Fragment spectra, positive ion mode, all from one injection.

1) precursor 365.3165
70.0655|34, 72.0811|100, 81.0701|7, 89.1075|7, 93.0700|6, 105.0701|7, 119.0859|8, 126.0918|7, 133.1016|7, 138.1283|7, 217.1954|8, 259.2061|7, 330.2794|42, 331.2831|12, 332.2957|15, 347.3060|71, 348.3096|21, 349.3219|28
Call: Tentatively the lipid FA 18:3;O amide of putrescine (C22H40N2O2, [M+H]+). Confidence 0.80. Elutes at 243 s.
Fragment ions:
- 70.0655 = C4H8N+
- 72.0811 = C4H10N+
- 81.0701 = C6H9+
- 89.1075 = C4H13N2+
- 93.0700 = C7H9+
- 105.0701 = C8H9+
- 119.0859 = C9H11+
- 126.0918 = C7H12NO+
- 133.1016 = C10H13+
- 138.1283 = C9H16N+
- 217.1954 = C16H25+ (C6H16N2O2 lost)
- 330.2794 = C22H36NO+ (H2O + NH3 lost)
- 347.3060 = C22H39N2O+ (H2O lost)

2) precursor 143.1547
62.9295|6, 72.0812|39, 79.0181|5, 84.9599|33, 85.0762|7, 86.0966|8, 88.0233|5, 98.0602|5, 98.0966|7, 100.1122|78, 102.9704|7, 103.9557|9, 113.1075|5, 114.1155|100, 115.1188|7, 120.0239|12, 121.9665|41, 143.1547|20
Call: Likely formula C8H18N2 ([M+H]+, ion C8H19N2+). Confidence 0.73. Elutes at 244 s.
Fragment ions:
- 72.0812 = C4H10N+ (C4H9N lost)
- 85.0762 = C4H9N2+ (C4H10 lost)
- 86.0966 = C5H12N+ (C3H7N lost)
- 98.0966 = C6H12N+ (C2H7N lost)
- 100.1122 = C6H14N+ (C2H5N lost)
- 113.1075 = C6H13N2+ (C2H6 lost)
- 143.1547 = C8H19N2+ (precursor)

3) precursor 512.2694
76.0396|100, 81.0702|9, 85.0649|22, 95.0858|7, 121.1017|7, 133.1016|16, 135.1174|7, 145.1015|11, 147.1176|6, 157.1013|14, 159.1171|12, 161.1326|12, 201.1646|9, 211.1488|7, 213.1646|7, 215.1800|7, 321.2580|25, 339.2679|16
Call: Likely formula C26H41NO7S ([M+H]+, ion C26H42NO7S+). Class: Steroids and steroid derivatives. Confidence 0.72. Elutes at 245 s.
Fragment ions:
- 76.0396 = C2H6NO2+
- 81.0702 = C6H9+
- 85.0649 = C5H9O+
- 95.0858 = C7H11+
- 121.1017 = C9H13+
- 133.1016 = C10H13+
- 135.1174 = C10H15+
- 145.1015 = C11H13+
- 147.1176 = C11H15+
- 157.1013 = C12H13+
- 159.1171 = C12H15+
- 161.1326 = C12H17+
- 201.1646 = C15H21+
- 211.1488 = C16H19+
- 213.1646 = C16H21+
- 215.1800 = C16H23+
- 321.2580 = C24H33+ (C2H9NO7S lost)
- 339.2679 = C24H35O+ (C2H7NO6S lost)
Candidates, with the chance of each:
- CC(CCC(=O)NCC(=O)O)C1CCC2C3CC=C4CC(OS(=O)(=O)O)CCC4(C)C3CCC12C as [M+H]+, p=27%
- CC(CCC(=O)NCC(=O)O)C1CCC2C3C(O)CC4CC(OS(=O)(=O)O)CCC4(C)C3CCC12C as [M+H-H2O]+, p=5%
- other, p=68%

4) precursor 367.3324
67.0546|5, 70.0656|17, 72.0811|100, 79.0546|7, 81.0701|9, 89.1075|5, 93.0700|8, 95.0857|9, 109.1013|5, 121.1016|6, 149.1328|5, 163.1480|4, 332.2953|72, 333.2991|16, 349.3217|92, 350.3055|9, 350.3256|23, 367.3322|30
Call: Tentatively the lipid FA 18:2;O amide of putrescine (C22H42N2O2, [M+H]+). Confidence 0.80. Elutes at 245 s.
Fragment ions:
- 67.0546 = C5H7+
- 70.0656 = C4H8N+
- 72.0811 = C4H10N+
- 79.0546 = C6H7+
- 81.0701 = C6H9+
- 89.1075 = C4H13N2+
- 93.0700 = C7H9+
- 95.0857 = C7H11+
- 109.1013 = C8H13+
- 121.1016 = C9H13+
- 149.1328 = C11H17+
- 163.1480 = C12H19+
- 332.2953 = C22H38NO+ (H2O + NH3 lost)
- 349.3217 = C22H41N2O+ (H2O lost)
- 350.3055 = C22H40NO2+ (NH3 lost)
- 367.3322 = C22H43N2O2+ (precursor)

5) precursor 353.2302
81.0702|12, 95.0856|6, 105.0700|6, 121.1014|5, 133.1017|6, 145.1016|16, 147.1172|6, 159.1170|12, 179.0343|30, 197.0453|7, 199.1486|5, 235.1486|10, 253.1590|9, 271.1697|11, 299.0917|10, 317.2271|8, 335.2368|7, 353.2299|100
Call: Tentative composition C18H34NaO5+. This scan alone may not settle the call. Confidence 0.74. Elutes at 245 s.
Fragment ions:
- 81.0702 = C6H9+
- 95.0856 = C7H11+
- 105.0700 = C8H9+
- 121.1014 = C9H13+
- 133.1017 = C10H13+
- 145.1016 = C11H13+
- 147.1172 = C11H15+
- 159.1170 = C12H15+ (C6H19NaO5 lost)
- 199.1486 = C15H19+ (C3H15NaO5 lost)
- 353.2299 = C18H34NaO5+ (precursor)

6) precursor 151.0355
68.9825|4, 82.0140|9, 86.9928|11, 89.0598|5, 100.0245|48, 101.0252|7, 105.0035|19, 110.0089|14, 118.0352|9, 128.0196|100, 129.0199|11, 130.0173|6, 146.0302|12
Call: Reads as magnesium adduct ion (MgC5H7N2O2+). Confidence 0.79. Elutes at 247 s.

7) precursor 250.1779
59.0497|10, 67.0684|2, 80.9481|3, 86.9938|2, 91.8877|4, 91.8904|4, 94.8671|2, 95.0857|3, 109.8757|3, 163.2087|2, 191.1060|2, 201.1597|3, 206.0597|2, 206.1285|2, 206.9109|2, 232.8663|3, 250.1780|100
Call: The ion is C13H25NNaO2+. Another ion of the same compound would help confirm this. Elutes at 248 s.

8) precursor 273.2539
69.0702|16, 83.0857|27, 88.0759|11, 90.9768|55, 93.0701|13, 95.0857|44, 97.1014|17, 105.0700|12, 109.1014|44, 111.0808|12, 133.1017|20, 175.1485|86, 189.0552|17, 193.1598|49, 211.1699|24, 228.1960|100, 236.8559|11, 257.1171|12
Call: Losses from the precursor: C2H7N to 228.1960. Low-mass fragments fit 109.1014 C8H13+, 97.1014 C7H13+, 95.0857 C7H11+, 88.0759 C4H10NO+, 83.0857 C6H11+, 69.0702 C5H9+. Formula: undetermined. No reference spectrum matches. Elutes at 249 s.

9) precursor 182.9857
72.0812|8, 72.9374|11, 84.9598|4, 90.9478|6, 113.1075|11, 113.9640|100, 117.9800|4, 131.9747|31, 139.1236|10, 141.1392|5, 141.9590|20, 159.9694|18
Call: Reads as inorganic or metal-containing ion. Confidence 0.80. Elutes at 250 s.

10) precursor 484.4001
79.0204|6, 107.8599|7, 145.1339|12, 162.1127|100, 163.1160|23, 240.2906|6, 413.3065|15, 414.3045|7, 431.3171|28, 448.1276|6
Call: Low-mass fragments fit 162.1127 C7H16NO3+, 145.1339 C7H17N2O+. Formula: undetermined. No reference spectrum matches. Elutes at 250 s.

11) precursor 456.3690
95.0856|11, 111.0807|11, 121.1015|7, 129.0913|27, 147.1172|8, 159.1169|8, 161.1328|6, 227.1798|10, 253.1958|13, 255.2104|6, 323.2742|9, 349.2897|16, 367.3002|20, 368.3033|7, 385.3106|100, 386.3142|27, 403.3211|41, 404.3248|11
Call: [M+NH4]+ of C26H46O5; a weak lead is CC(O)C(O)CCC(C)C1CCC2C3C(O)CC4CC(O)CCC4(C)C3CC(O)C12C or something close to it. Class: Steroids and steroid derivatives. Confidence 0.52. Elutes at 251 s.
Fragment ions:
- 95.0856 = C7H11+
- 111.0807 = C7H11O+
- 121.1015 = C9H13+
- 129.0913 = C7H13O2+
- 147.1172 = C11H15+
- 159.1169 = C12H15+
- 161.1328 = C12H17+
- 227.1798 = C17H23+
- 323.2742 = C24H35+ (C2H15NO5 lost)
- 367.3002 = C26H39O+ (H11NO4 lost)
- 385.3106 = C26H41O2+ (H9NO3 lost)
- 403.3211 = C26H43O3+ (2 H2O + NH3 lost)
Candidates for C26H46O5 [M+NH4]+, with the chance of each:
- CC(O)C(O)CCC(C)C1CCC2C3C(O)CC4CC(O)CCC4(C)C3CC(O)C12C, p=22%
- CC(CCC(O)CCO)C1CCC2C3C(O)CC4CC(O)CCC4(C)C3CC(O)C12C, p=13%
- other, p=65%

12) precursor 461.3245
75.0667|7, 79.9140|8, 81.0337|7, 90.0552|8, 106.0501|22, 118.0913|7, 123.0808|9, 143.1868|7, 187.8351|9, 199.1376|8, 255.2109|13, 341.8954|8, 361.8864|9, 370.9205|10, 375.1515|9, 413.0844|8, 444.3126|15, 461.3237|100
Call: The ion is C26H46NaO5+. Another ion of the same compound would help confirm this. Elutes at 251 s.

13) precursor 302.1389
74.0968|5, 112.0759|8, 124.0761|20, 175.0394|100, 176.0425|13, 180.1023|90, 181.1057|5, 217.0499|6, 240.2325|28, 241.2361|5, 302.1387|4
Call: Likely formula C17H19NO4 ([M+H]+, ion C17H20NO4+). Confidence 0.89. Elutes at 251 s.
Fragment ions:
- 74.0968 = C4H12N+
- 112.0759 = C6H10NO+ (C11H10O3 lost)
- 124.0761 = C7H10NO+ (C10H10O3 lost)
- 175.0394 = C10H7O3+ (C7H13NO lost)
- 180.1023 = C10H14NO2+ (C7H6O2 lost)
- 217.0499 = C12H9O4+ (C5H11N lost)
- 302.1387 = C17H20NO4+ (precursor)
Candidates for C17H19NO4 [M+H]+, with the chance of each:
- CC(=O)C(=Cc1ccc2c(c1)OCO2)C(=O)N1CCCCC1 (in silico), p=15%
- other, p=85%

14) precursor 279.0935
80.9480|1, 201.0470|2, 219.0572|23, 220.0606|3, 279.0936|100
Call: Tentative composition C18H16OP+. Elutes at 251 s.

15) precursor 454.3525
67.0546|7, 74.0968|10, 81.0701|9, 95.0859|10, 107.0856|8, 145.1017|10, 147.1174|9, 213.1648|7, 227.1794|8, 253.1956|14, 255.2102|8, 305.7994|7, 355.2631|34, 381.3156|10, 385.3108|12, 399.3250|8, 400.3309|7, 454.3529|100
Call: Tentative composition C26H48NO5+. This scan alone may not settle the call. Elutes at 255 s.

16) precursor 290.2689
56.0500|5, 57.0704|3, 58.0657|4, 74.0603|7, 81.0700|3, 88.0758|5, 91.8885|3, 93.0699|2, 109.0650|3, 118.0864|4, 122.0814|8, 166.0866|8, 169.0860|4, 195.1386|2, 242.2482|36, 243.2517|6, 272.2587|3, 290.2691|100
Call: Likely formula C16H35NO3 ([M+H]+, ion C16H36NO3+). Class: Organonitrogen compounds. Confidence 0.87. Elutes at 256 s.
Fragment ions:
- 56.0500 = C3H6N+
- 57.0704 = C4H9+
- 58.0657 = C3H8N+
- 74.0603 = C3H8NO+
- 81.0700 = C6H9+
- 88.0758 = C4H10NO+
- 93.0699 = C7H9+ (C9H27NO3 lost)
- 109.0650 = C7H9O+ (C9H27NO2 lost)
- 118.0864 = C5H12NO2+ (C11H24O lost)
- 122.0814 = C4H12NO3+ (C12H24 lost)
- 242.2482 = C15H32NO+ (CH4O2 lost)
- 272.2587 = C16H34NO2+ (H2O lost)
- 290.2691 = C16H36NO3+ (precursor)
Candidates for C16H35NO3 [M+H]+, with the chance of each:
- N,N-bis(2-hydroxyethyl)dodecan-1-amine oxide, CCCCCCCCCCCC[N+]([O-])(CCO)CCO, p=49%
- other, p=51%

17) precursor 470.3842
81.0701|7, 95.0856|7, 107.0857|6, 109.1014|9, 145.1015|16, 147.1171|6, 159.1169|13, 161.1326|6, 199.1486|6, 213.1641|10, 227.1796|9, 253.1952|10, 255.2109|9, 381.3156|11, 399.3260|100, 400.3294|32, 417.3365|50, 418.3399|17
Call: [M+NH4]+ of C27H48O5; probably Latimerol, CC(CCCC(CO)CO)C1CCC2C3C(O)CC4CC(O)CCC4(C)C3CC(O)C12C or a near isomer. Confidence 0.88. Elutes at 259 s.
Fragment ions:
- 81.0701 = C6H9+
- 95.0856 = C7H11+
- 107.0857 = C8H11+
- 109.1014 = C8H13+
- 145.1015 = C11H13+
- 147.1171 = C11H15+
- 159.1169 = C12H15+
- 161.1326 = C12H17+
- 199.1486 = C15H19+
- 213.1641 = C16H21+
- 227.1796 = C17H23+
- 253.1952 = C19H25+
- 255.2109 = C19H27+
- 381.3156 = C27H41O+ (H11NO4 lost)
- 399.3260 = C27H43O2+ (H9NO3 lost)
- 417.3365 = C27H45O3+ (2 H2O + NH3 lost)
Candidates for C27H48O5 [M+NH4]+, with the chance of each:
- Latimerol, CC(CCCC(CO)CO)C1CCC2C3C(O)CC4CC(O)CCC4(C)C3CC(O)C12C, p=11%
- 5beta-Bufol, CC(CCCC(C)(O)CO)C1CCC2C3C(O)CC4CC(O)CCC4(C)C3CC(O)C12C, p=6%
- other, p=83%

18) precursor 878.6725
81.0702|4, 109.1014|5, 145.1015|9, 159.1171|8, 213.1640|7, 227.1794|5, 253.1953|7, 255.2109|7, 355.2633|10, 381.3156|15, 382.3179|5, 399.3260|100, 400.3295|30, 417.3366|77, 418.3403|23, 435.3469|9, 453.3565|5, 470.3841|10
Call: Low-mass fragments fit 159.1171 C12H15+, 145.1015 C11H13+, 109.1014 C8H13+. Formula: undetermined. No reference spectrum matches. Elutes at 259 s.

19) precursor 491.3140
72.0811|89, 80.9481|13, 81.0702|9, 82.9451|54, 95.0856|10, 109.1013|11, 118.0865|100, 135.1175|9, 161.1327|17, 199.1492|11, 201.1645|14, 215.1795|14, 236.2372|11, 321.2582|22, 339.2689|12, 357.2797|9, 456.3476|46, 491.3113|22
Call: The ion is C27H48KO5+. Another ion of the same compound would help confirm this. Some main peaks are unassigned, so the spectrum may be mixed. Elutes at 263 s.

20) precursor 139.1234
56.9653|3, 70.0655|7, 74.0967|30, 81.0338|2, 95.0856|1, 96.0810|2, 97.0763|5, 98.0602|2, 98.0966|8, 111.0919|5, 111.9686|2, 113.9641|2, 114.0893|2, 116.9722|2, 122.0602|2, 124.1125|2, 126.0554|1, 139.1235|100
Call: Likely formula C8H14N2 ([M+H]+, ion C8H15N2+). This scan alone may not settle the call. Confidence 0.81. Elutes at 263 s.
Fragment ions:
- 70.0655 = C4H8N+ (C4H7N lost)
- 74.0967 = C4H12N+ (C4H3N lost)
- 95.0856 = C7H11+ (CH4N2 lost)
- 96.0810 = C6H10N+ (C2H5N lost)
- 97.0763 = C5H9N2+ (C3H6 lost)
- 98.0966 = C6H12N+ (C2H3N lost)
- 111.0919 = C6H11N2+ (C2H4 lost)
- 139.1235 = C8H15N2+ (precursor)

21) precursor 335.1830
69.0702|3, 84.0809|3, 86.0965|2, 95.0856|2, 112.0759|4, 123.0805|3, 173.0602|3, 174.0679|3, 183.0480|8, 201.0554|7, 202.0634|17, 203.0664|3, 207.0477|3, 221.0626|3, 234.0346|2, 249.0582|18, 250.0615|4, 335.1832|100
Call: Low-mass fragments fit 123.0805 C8H11O+, 112.0759 C6H10NO+, 95.0856 C7H11+, 86.0965 C5H12N+, 84.0809 C5H10N+, 69.0702 C5H9+. Formula: undetermined. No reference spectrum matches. Elutes at 263 s.

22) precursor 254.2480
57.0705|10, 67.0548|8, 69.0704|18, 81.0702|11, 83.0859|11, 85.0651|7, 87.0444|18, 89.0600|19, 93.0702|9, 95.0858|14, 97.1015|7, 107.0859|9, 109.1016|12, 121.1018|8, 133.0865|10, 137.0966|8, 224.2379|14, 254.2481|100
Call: The ion is C16H32NO+. Confidence 0.92. Elutes at 264 s.
Fragment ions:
- 57.0705 = C4H9+ (C12H23NO lost)
- 67.0548 = C5H7+ (C11H25NO lost)
- 69.0704 = C5H9+ (C11H23NO lost)
- 81.0702 = C6H9+ (C10H23NO lost)
- 83.0859 = C6H11+ (C10H21NO lost)
- 85.0651 = C5H9O+ (C11H23N lost)
- 93.0702 = C7H9+ (C9H23NO lost)
- 95.0858 = C7H11+ (C9H21NO lost)
- 97.1015 = C7H13+ (C9H19NO lost)
- 107.0859 = C8H11+ (C8H21NO lost)
- 109.1016 = C8H13+ (C8H19NO lost)
- 121.1018 = C9H13+ (C7H19NO lost)
- 137.0966 = C9H13O+ (C7H19N lost)
- 224.2379 = C15H30N+ (CH2O lost)
- 254.2481 = C16H32NO+ (precursor)

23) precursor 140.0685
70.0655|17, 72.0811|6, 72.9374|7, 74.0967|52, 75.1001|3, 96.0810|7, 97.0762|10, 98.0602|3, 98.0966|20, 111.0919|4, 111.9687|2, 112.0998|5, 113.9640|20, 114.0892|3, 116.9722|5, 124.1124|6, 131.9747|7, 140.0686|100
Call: Low-mass fragments fit 98.0602 C5H8NO+, 72.0811 C4H10N+, 70.0655 C4H8N+. Formula: undetermined. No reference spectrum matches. Elutes at 264 s.

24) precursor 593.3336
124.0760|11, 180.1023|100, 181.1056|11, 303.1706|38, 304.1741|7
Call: [M+H]+ of C33H44N4O6; best candidate, uncertain: Urobilinogen, CCC1=C(C)C(Cc2[nH]c(Cc3[nH]c(CC4NC(=O)C(C)=C4CC)c(C)c3CCC(=O)O)c(CCC(=O)O)c2C)NC1=O. Class: Tetrapyrroles and derivatives. Confidence 0.65. Elutes at 266 s.
Fragment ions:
- 124.0760 = C7H10NO+
- 180.1023 = C10H14NO2+
- 303.1706 = C17H23N2O3+
Candidates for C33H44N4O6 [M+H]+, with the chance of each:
- Urobilinogen, CCC1=C(C)C(Cc2[nH]c(Cc3[nH]c(CC4NC(=O)C(C)=C4CC)c(C)c3CCC(=O)O)c(CCC(=O)O)c2C)NC1=O, p=65%
- CCC1=C(C)C(Cc2[nH]c(Cc3[nH]c(CC4NC(=O)C(CC)=C4C)c(C)c3CCC(=O)O)c(CCC(=O)O)c2C)NC1=O, p=6%
- other, p=29%

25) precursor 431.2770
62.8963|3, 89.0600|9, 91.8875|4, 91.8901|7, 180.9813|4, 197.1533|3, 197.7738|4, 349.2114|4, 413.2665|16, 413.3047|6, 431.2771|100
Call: Tentative composition C24H40NaO5+. Elutes at 267 s.

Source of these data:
Species: Homo sapiens
MS platform: Q Exactive
Preparation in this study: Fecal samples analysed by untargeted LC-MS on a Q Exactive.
Study design: Untargeted LC-MS metabolomics of stool samples from people with inflammatory bowel disease. The runs include solvent blanks and pooled QC mixes alongside the fecal samples. No intervention or comparison groups are defined.
Sample: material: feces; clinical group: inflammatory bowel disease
Project: IBD Stool Samples Metabolomics
